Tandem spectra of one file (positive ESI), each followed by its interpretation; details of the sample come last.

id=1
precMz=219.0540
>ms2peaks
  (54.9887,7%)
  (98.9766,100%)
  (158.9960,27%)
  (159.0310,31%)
Reads as metal adduct ion. Confidence 0.60. It comes off at 0.1 min.

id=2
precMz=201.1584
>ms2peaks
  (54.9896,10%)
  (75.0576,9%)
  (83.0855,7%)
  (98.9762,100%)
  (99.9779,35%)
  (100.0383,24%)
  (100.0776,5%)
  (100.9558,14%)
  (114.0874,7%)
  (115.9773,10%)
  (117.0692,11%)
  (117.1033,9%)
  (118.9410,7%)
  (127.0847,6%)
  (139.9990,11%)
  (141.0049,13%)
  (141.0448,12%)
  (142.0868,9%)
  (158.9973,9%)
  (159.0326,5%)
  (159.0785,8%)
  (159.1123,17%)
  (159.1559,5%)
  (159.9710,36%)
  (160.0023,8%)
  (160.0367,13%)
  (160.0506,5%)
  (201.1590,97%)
Best ion formula, uncertain: C10H21N2O2+. This spectrum alone may not be enough to confirm it. Much of the strong signal is not assigned to this ion. It comes off at 0.1 min.

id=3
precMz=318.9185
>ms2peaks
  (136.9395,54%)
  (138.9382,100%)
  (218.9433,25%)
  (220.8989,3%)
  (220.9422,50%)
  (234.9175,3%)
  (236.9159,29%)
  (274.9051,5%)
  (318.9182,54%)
Reads as inorganic or metal-containing ion. Confidence 0.80. It comes off at 0.4 min.

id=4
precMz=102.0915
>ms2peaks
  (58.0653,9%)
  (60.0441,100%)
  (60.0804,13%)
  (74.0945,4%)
Neutral losses: C2H2O to 60.0804, C3H6 to 60.0441. Ranked ion formulas (unconfirmed): C5H12NO+ (83% of fragment height). Under C5H12NO+: main product ions: 60.0804 C3H10N+, 60.0441 C2H6NO+, 58.0653 C3H8N+. It comes off at 0.1 min.

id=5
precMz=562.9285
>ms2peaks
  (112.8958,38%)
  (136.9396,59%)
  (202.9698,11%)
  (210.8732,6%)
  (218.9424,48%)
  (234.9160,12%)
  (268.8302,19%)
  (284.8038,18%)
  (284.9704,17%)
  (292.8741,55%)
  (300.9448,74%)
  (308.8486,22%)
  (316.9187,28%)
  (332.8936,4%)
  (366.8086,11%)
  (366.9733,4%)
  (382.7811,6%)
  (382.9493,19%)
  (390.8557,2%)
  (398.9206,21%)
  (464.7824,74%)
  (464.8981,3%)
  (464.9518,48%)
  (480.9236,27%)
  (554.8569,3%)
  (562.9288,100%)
Reads as inorganic or metal-containing ion. Confidence 0.80. It comes off at 0.4 min.

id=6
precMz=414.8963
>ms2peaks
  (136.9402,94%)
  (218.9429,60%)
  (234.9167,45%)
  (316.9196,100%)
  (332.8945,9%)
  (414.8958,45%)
Reads as inorganic or metal-containing ion. Confidence 0.80. It comes off at 0.4 min.

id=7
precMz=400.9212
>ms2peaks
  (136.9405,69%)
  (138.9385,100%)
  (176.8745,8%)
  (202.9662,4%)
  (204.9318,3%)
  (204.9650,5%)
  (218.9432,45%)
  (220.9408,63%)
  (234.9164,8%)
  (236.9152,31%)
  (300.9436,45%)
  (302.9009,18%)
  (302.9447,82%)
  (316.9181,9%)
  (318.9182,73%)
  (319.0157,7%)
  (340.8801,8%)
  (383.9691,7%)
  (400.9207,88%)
Reads as inorganic or metal-containing ion. Confidence 0.80. It comes off at 0.4 min.

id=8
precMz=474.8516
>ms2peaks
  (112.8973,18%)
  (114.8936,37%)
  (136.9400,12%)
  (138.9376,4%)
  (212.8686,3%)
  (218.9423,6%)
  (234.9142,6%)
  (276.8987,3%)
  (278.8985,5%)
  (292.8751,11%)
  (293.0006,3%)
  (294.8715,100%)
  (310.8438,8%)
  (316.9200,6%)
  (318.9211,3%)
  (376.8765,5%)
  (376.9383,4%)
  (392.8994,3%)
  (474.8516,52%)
Reads as inorganic or metal-containing ion. Confidence 0.80. It comes off at 0.4 min.

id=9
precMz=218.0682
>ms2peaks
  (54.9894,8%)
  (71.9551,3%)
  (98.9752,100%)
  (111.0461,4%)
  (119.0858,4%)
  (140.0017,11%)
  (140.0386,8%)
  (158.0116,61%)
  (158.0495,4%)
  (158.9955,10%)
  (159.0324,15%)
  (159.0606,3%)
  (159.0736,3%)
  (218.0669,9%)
Reads as calcium adduct ion (CaC7H16NO4+). Confidence 0.62. It comes off at 0.1 min.

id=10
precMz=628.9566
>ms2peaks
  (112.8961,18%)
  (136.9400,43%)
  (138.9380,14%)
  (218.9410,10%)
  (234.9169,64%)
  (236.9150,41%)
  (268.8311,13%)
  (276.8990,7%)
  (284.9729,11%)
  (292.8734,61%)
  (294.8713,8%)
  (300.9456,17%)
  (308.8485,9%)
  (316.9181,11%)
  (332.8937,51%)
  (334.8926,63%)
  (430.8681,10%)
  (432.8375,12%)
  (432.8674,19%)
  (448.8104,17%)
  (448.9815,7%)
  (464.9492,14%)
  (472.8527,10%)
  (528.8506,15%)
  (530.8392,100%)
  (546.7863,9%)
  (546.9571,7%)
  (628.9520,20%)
Reads as inorganic or metal-containing ion. Confidence 0.80. It comes off at 0.4 min.

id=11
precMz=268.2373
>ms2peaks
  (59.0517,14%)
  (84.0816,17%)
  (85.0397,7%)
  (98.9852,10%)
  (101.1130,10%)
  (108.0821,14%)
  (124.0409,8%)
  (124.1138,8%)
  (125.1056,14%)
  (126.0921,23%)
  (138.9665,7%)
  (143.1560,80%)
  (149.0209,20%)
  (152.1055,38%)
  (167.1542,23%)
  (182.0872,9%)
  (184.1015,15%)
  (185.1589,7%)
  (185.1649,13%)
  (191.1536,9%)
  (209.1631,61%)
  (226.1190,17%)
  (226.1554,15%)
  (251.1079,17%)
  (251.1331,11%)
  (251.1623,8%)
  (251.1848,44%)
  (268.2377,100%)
By mass alone: 167.1542 C10H19N2+, 126.0921 C7H12NO+, 85.0397 C3H5N2O+, 84.0816 C5H10N+. Often a marker: 84.0816 (lysine or pipecolate immonium); isomers are possible. It comes off at 0.2 min.

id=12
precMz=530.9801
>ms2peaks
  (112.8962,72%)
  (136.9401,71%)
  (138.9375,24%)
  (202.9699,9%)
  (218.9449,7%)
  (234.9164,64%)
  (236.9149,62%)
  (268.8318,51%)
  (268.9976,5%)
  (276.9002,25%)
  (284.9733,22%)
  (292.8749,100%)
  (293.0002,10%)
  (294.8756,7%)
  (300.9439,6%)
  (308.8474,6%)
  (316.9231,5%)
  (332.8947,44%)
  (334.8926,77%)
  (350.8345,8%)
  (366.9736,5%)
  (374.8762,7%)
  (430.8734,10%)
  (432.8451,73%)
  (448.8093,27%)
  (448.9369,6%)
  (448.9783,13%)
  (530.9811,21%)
Reads as inorganic or metal-containing ion. Confidence 0.80. It comes off at 0.4 min.

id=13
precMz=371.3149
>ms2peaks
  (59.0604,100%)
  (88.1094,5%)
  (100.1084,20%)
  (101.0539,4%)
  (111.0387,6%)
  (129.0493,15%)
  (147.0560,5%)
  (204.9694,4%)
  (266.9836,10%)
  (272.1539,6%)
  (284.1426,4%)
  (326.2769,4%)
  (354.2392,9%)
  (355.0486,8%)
The ion is C22H43O4+. A better scan would help confirm this. It comes off at 0.2 min.

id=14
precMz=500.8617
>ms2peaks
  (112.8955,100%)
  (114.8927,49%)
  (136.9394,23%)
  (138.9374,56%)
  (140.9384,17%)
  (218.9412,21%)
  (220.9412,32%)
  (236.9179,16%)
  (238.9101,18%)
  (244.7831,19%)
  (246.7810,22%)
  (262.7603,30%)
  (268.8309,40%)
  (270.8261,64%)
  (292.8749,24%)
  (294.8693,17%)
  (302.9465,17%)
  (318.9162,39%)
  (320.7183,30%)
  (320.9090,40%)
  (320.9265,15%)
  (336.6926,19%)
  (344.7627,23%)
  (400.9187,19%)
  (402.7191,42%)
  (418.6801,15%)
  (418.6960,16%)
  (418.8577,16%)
Reads as inorganic or metal-containing ion. Confidence 0.80. It comes off at 0.4 min.

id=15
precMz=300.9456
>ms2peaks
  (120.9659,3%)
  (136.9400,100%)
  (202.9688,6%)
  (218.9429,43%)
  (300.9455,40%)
Reads as inorganic or metal-containing ion. Confidence 0.80. It comes off at 0.4 min.

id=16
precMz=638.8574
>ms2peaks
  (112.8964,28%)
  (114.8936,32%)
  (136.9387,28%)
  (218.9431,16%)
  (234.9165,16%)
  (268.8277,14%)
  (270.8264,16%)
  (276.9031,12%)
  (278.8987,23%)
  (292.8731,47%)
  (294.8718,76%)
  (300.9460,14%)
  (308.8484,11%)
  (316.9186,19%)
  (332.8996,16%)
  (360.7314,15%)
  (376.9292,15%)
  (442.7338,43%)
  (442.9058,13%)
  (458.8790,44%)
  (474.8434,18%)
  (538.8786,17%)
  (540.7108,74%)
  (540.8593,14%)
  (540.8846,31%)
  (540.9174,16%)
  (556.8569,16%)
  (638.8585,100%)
Reads as inorganic or metal-containing ion. Confidence 0.80. It comes off at 0.4 min.

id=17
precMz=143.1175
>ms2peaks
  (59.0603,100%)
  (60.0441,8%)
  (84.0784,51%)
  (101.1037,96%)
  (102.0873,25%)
C7H15N2O+; most likely C7H14N2O as [M+H]+. No structure assigned. It comes off at 0.1 min.

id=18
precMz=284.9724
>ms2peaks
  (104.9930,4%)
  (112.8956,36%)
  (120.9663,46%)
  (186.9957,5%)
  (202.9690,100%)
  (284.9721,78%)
Reads as inorganic or metal-containing ion. Confidence 0.80. It comes off at 0.4 min.

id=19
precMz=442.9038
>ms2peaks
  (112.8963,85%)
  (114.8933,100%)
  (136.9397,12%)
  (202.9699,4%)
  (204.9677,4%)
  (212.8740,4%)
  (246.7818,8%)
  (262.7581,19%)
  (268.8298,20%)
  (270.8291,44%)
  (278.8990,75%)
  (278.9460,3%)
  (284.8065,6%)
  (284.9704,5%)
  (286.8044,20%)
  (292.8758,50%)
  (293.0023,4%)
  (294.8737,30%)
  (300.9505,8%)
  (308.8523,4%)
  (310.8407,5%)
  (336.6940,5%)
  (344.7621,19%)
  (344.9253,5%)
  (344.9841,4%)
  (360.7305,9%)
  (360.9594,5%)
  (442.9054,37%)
Reads as inorganic or metal-containing ion. Confidence 0.80. It comes off at 0.4 min.

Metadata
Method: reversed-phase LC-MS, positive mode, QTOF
Run type: pooled QC
Data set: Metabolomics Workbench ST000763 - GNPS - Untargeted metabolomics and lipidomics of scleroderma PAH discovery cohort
